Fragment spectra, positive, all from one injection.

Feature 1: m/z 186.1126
peaks = [(101.060, 1000, "C5H9O2+"), (87.045, 526, "C4H7O2+"), (84.045, 523, "C4H6NO+"), (186.112, 464, "precursor"), (163.115, 324), (88.022, 281), (93.037, 185), (79.022, 152), (85.029, 143, "C4H5O2+"), (181.951, 110), (95.017, 105), (163.943, 103), (123.947, 98), (83.087, 88), (84.961, 84), (145.106, 77), (90.949, 76), (155.072, 74), (105.936, 68), (86.061, 63), (146.963, 59), (81.071, 50, "C6H9+"), (153.957, 40), (119.976, 31), (128.952, 30), (100.077, 30), (118.944, 29), (126.056, 29)]
-> Best ion formula, uncertain: C9H16NO3+. RT = 3.6 min

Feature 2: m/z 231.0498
peaks = [(87.045, 1000, "C4H7O2+"), (172.097, 539), (127.039, 120, "C6H7O3+"), (85.029, 107, "C4H5O2+"), (81.034, 104, "C5H5O+"), (109.030, 77), (99.044, 72, "C5H7O2+"), (87.008, 60, "C3H3O3+"), (86.061, 53), (158.082, 51), (130.086, 42), (101.060, 32), (97.030, 25), (173.102, 21)]
-> Best ion formula, uncertain: C9H11O7+. RT = 3.7 min.
Structure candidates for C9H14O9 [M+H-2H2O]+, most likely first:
  O=C(O)CC(=O)OCC1OC(O)C(O)C(O)C1O, p=27%
  not listed, p=73%

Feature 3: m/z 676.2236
peaks = [(186.112, 1000, "C9H16NO3+"), (413.086, 374, "C21H17O9+"), (299.055, 281, "C16H11O6+"), (329.065, 247, "C17H13O7+"), (128.107, 238, "C7H14NO+"), (140.107, 222, "C8H14NO+"), (468.129, 164, "C24H22NO9+"), (327.050, 162, "C17H11O7+"), (414.127, 150), (174.112, 143, "C8H16NO3+"), (315.050, 135, "C16H11O7+"), (187.116, 125), (395.075, 115), (277.000, 67), (313.034, 62, "C16H9O7+"), (357.060, 60, "C18H13O8+"), (300.058, 58), (469.135, 56), (118.088, 52), (85.029, 49, "C4H5O2+"), (339.087, 46, "C19H15O6+"), (367.083, 41, "C20H15O7+"), (311.060, 41, "C10H15O11+"), (396.087, 40), (330.074, 38), (530.176, 38), (328.060, 36), (353.072, 33)]
-> Best ion formula, uncertain: C32H38NO15+. RT = 3.5 min

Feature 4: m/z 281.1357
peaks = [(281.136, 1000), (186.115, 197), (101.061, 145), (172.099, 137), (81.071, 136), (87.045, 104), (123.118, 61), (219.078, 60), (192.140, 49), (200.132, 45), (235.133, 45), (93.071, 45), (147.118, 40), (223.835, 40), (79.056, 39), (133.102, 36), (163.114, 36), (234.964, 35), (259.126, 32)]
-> Best ion formula, uncertain: C13H22NaO5+. This ion alone may not settle the call. RT = 3.7 min

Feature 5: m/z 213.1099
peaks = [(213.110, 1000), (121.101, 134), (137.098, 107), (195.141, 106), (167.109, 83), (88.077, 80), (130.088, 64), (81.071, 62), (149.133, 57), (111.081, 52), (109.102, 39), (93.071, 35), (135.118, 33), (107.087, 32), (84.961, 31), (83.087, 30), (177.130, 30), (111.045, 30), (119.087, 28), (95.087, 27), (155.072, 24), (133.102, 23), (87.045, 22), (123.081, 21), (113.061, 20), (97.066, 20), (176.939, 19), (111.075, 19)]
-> Ion formula C9H18NaO4+; adduct and structure open. This ion alone may not settle the call. RT = 3.4 min

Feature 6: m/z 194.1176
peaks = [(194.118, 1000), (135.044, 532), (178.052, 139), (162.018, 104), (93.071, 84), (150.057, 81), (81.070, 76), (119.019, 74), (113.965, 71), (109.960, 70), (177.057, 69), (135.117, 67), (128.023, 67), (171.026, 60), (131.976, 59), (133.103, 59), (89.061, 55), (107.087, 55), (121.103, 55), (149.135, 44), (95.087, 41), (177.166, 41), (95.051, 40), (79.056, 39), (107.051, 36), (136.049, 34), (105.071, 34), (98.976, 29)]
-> Ion formula C11H16NO2+; adduct and structure open. RT = 3.6 min

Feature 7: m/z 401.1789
peaks = [(401.178, 1000, "precursor"), (357.190, 200, "C16H30NaO7+"), (81.071, 116, "C6H9+"), (123.118, 59), (202.110, 51), (358.197, 48), (315.182, 28, "C16H27O6+"), (123.043, 24), (369.112, 23), (105.019, 22, "C3H5O4+"), (95.087, 21), (137.134, 20, "C10H17+"), (121.103, 19), (177.056, 19), (271.046, 18), (341.120, 17, "C14H22NaO8+"), (135.118, 15, "C10H15+"), (143.096, 14), (127.001, 14, "C3H4NaO4+"), (295.114, 13), (85.029, 13, "C4H5O2+"), (104.867, 12), (145.851, 11)]
-> Likely formula C17H30O9 ([M+Na]+, ion C17H30NaO9+). This scan alone may not settle the call. RT = 3.7 min.
Structure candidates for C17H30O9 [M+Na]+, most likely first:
  CCCCCCCCOC1OC(COC(=O)CC(=O)O)C(O)C(O)C1O (in silico), p=16%
  not listed, p=84%

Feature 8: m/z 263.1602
peaks = [(158.081, 1000, "C7H12NO3+"), (172.097, 164, "C8H14NO3+"), (87.045, 162), (159.086, 83), (173.015, 77), (86.061, 74), (219.178, 64), (123.118, 57, "C9H15+"), (81.071, 47, "C6H9+"), (171.024, 43), (109.103, 36), (218.105, 33), (202.145, 33), (158.998, 31), (95.087, 27), (244.999, 24), (107.087, 24), (173.083, 21)]
-> Best ion formula, uncertain: C11H23N2O5+. This scan alone may not settle the call. RT = 3.8 min

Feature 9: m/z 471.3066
peaks = [(471.306, 1000, "precursor"), (127.039, 778, "C6H7O3+"), (394.186, 689), (371.218, 462, "C18H31N2O6+"), (202.107, 379, "C9H16NO4+"), (109.029, 303, "C6H5O2+"), (123.117, 294, "C9H15+"), (324.217, 224, "C18H30NO4+"), (85.029, 188, "C4H5O2+"), (81.035, 175), (231.050, 153, "C9H11O7+"), (81.070, 142, "C6H9+"), (395.190, 139), (331.188, 125, "C15H27N2O6+"), (109.103, 113), (179.182, 113), (145.051, 110), (99.045, 109), (332.192, 105), (372.228, 102, "C18H32N2O6+•"), (454.216, 96), (194.084, 91, "C13H10N2+•"), (95.087, 84), (348.187, 84), (366.197, 82), (162.078, 80, "C9H10N2O+•"), (84.046, 72), (426.220, 71)]
-> Best ion formula, uncertain: C24H43N2O7+. This scan alone may not settle the call. RT = 3.7 min

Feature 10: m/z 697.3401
peaks = [(697.340, 1000, "precursor"), (469.204, 338, "C21H34NaO10+"), (470.208, 92), (85.029, 32, "C4H5O2+"), (81.034, 28, "C5H5O+"), (193.125, 27), (251.129, 24, "C14H19O4+"), (211.136, 21), (127.041, 20), (91.041, 19), (175.114, 18), (97.030, 18), (469.143, 18), (243.087, 16, "C11H15O6+"), (471.215, 15), (133.102, 14), (157.102, 13), (147.118, 12), (93.071, 10), (83.087, 9), (81.071, 9), (95.050, 9), (109.030, 8), (307.155, 8), (535.296, 8), (91.055, 8), (105.071, 8), (119.087, 8)]
-> Tentatively the lipid MGDG 24:4;O4 (C33H54O14, [M+Na]+). This ion alone may not settle the call. RT = 3.7 min

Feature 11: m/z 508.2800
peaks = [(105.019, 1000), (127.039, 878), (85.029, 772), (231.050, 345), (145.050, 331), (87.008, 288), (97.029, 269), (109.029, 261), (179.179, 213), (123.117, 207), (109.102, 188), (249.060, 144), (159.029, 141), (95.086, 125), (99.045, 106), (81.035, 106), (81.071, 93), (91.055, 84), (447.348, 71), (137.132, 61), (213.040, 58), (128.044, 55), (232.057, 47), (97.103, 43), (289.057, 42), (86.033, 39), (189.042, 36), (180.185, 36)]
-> Small ions: 137.132 C10H17+, 123.117 C9H15+, 109.102 C8H13+, 109.029 C6H5O2+, 105.019 C3H5O4+, 97.029 C5H5O2+, 95.086 C7H11+, 91.055 C7H7+, 87.008 C3H3O3+, 85.029 C4H5O2+. RT = 3.7 min

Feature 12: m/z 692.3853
peaks = [(211.133, 1000, "C12H19O3+"), (193.122, 804, "C12H17O2+"), (285.170, 686, "C15H25O5+"), (495.295, 458, "C27H43O8+"), (81.034, 360, "C5H5O+"), (267.159, 336, "C15H23O4+"), (83.086, 219, "C6H11+"), (175.112, 205, "C12H15O+"), (95.050, 185, "C6H7O+"), (459.274, 177), (147.117, 176, "C11H15+"), (477.284, 171), (157.101, 163, "C12H13+"), (286.173, 155), (496.299, 153), (133.101, 136, "C10H13+"), (212.140, 123), (111.082, 120), (119.086, 115, "C9H11+"), (81.070, 107, "C6H9+"), (121.101, 89), (194.126, 87), (85.029, 85, "C4H5O2+"), (91.055, 84, "C7H7+"), (131.086, 82, "C10H11+"), (105.070, 73, "C8H9+"), (460.276, 70), (129.070, 65, "C10H9+")]
-> Probably MGDG 24:4;O4, C33H54O14, as [M+NH4]+. RT = 3.7 min

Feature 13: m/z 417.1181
peaks = [(299.055, 1000, "C16H11O6+"), (337.070, 888, "C19H13O6+"), (399.107, 727, "C21H19O8+"), (381.097, 700, "C21H17O7+"), (313.070, 542, "C17H13O6+"), (355.081, 532, "C19H15O7+"), (287.055, 288, "C15H11O6+"), (325.070, 283, "C18H13O6+"), (343.081, 280, "C18H15O7+"), (339.086, 231, "C19H15O6+"), (338.074, 226), (400.111, 208), (300.058, 192), (382.100, 187), (417.117, 170, "precursor"), (327.086, 166, "C18H15O6+"), (356.084, 129), (314.074, 127), (323.055, 107, "C18H11O6+"), (353.102, 103, "C20H17O6+"), (363.086, 101, "C21H15O6+"), (326.074, 82), (344.084, 68), (340.089, 62), (309.075, 49, "C18H13O5+"), (288.058, 49), (284.067, 45), (328.089, 37)]
-> [M+H]+ of C21H20O9; a weak lead is CC1OC(c2c(O)cc(O)c3c(=O)cc(-c4ccc(O)c(O)c4)oc23)CC(O)C1O or something close to it. Likely class: Flavonoids. RT = 3.4 min.
Structure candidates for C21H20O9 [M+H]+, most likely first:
  CC1OC(c2c(O)cc(O)c3c(=O)cc(-c4ccc(O)c(O)c4)oc23)CC(O)C1O, p=13%
  CC1OC(c2c(O)cc3oc(-c4ccc(O)c(O)c4)cc(=O)c3c2O)CC(O)C1O, p=4%
  not listed, p=83%

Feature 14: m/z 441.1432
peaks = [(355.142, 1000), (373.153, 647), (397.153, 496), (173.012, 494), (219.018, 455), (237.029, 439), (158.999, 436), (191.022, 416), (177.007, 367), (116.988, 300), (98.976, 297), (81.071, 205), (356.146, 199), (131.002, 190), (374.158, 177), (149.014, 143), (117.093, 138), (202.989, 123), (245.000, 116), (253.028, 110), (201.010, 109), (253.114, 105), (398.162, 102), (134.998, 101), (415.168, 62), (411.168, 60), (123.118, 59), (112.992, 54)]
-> Losses from the precursor: CO2 to 397.153, C3H2O3 to 355.142. Small ions: 123.118 C9H15+. RT = 3.6 min

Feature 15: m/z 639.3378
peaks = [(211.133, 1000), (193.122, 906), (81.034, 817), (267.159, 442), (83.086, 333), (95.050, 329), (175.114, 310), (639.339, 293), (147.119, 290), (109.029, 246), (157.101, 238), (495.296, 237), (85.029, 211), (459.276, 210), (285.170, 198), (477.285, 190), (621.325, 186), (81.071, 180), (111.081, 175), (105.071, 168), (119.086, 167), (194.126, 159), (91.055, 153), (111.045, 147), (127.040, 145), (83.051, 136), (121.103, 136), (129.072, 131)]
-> Losses from the precursor: C6H10O5 to 477.285, C6H12O6 to 459.276. Candidate ion formulas, none certain: C33H51O12+ (score 0.88, explains 86%). The first would be C33H50O12 as [M+H]+. Under C33H51O12+: peaks explained: 621.325 C33H49O11+, 495.296 C27H43O8+, 477.285 C27H41O7+, 459.276 C27H39O6+, 285.170 C15H25O5+, 267.159 C15H23O4+, 211.133 C12H19O3+, 193.122 C12H17O2+, 157.101 C12H13+, 119.086 C9H11+, 111.081 C7H11O+, 109.029 C6H5O2+, 105.071 C8H9+, 95.050 C6H7O+, 91.055 C7H7+, 85.029 C4H5O2+, 83.086 C6H11+, 81.034 C5H5O+. RT = 3.7 min

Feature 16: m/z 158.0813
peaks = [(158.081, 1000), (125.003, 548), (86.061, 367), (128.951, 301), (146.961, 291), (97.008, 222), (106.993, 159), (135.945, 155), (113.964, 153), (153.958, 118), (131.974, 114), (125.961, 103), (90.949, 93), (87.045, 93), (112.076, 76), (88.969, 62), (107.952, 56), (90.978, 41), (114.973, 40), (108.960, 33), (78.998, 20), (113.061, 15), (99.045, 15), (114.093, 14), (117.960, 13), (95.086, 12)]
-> Ion formula C7H12NO3+; adduct and structure open. This ion alone may not settle the call. Some main peaks are unassigned, so the spectrum may be mixed. RT = 3.6 min

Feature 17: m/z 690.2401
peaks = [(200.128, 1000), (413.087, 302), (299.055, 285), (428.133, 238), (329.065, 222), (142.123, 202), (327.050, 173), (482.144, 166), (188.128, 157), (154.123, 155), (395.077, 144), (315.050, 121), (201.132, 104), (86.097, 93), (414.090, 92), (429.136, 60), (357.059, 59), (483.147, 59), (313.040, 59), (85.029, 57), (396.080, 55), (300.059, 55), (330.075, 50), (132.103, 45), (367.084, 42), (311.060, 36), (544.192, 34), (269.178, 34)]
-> Small ions: 86.097 C5H12N+, 85.029 C4H5O2+. RT = 3.6 min

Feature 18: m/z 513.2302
peaks = [(513.230, 1000, "precursor"), (467.225, 202, "C22H36NaO9+"), (423.235, 151, "C21H36NaO7+"), (469.253, 128), (177.057, 72), (259.115, 67, "C10H20NaO6+"), (427.234, 38, "C22H35O8+"), (424.247, 32), (271.045, 30, "C11H11O8+"), (239.096, 25), (127.040, 25), (121.103, 23), (470.250, 23), (289.057, 20, "C11H13O9+"), (381.229, 19, "C21H33O6+"), (468.233, 18), (499.213, 18, "C22H36NaO11+"), (85.030, 17), (111.082, 17), (180.812, 16), (441.782, 16)]
-> Likely formula C23H38O11 ([M+Na]+, ion C23H38NaO11+). This ion alone may not settle the call. RT = 3.7 min

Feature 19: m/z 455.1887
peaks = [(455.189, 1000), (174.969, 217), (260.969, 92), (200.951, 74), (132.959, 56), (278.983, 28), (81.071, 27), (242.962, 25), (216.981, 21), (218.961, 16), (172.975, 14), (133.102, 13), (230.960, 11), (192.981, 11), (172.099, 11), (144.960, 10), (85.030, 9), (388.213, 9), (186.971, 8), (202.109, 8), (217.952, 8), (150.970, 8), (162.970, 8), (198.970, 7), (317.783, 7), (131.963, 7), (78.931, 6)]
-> Best ion formula, uncertain: C20H32NaO10+. This ion alone may not settle the call. RT = 3.6 min

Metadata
Organism: Zea mays
Acquired on: Q-Exactive
Study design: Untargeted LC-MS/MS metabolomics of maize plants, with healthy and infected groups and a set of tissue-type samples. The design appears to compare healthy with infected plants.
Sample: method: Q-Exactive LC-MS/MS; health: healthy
Dataset: 3D-Maize I
